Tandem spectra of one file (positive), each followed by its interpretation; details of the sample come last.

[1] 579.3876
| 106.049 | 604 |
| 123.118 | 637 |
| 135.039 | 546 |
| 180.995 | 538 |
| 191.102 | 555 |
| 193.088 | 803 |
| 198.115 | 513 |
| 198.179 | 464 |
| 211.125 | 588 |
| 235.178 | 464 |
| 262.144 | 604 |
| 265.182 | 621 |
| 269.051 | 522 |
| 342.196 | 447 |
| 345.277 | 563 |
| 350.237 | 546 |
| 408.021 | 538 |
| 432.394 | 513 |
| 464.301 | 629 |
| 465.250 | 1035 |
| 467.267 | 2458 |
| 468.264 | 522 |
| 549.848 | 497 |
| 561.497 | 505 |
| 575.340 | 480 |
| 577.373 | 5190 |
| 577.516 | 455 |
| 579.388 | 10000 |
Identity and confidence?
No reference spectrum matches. Formula: undetermined. By mass alone: 123.118 C9H15+, 106.049 C3H8NO3+. Eluted at 595 s.

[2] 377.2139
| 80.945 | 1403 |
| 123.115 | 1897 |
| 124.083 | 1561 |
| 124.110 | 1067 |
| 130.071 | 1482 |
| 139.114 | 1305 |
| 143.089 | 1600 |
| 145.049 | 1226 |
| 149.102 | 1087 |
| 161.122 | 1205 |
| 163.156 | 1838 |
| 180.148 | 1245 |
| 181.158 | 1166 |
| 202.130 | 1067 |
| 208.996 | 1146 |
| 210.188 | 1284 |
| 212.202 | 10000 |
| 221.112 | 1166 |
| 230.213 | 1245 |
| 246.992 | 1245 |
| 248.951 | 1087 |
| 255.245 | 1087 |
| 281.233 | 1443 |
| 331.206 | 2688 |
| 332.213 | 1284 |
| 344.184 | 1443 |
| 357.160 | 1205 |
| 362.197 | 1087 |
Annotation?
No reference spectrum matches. Formula candidates: C14H29N6O6+ (score 0.14, explains 41%). Neutral losses: CH2O2 to 331.206. By mass alone: 163.156 C6H19N4O+. Eluted at 282 s.

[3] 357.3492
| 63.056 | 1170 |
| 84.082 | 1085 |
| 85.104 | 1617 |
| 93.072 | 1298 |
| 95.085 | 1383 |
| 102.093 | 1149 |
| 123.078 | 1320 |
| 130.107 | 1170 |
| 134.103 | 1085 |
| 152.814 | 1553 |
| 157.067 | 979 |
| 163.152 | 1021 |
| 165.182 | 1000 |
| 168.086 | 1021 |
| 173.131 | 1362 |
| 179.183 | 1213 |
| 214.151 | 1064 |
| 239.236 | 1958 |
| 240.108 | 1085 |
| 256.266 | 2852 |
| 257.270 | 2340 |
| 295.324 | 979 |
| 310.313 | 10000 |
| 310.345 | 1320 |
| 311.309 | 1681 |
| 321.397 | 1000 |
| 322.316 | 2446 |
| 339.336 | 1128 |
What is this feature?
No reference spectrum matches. Formula: undetermined. Neutral losses: C2H6O to 311.309. By mass alone: 84.082 C5H10N+. Eluted at 398 s.

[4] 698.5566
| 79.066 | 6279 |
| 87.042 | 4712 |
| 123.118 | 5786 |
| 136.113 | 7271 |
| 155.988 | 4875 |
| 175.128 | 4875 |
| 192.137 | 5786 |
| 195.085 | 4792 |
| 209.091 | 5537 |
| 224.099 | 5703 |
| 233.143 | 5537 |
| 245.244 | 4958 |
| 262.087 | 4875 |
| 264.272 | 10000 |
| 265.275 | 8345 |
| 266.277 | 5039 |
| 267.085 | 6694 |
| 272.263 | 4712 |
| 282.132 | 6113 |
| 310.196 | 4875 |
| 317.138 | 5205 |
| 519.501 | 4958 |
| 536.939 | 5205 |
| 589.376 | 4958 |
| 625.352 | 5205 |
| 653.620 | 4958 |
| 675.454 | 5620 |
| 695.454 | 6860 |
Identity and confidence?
Ion formula probably C40H76NO8+. Eluted at 639 s.

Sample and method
Source given for the study: Homo sapiens
MS platform: maXis
Preparation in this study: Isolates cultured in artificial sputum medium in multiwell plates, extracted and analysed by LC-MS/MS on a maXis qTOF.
Material: culture
Medium: artificial sputum medium
Title: CF Strains ASM Media
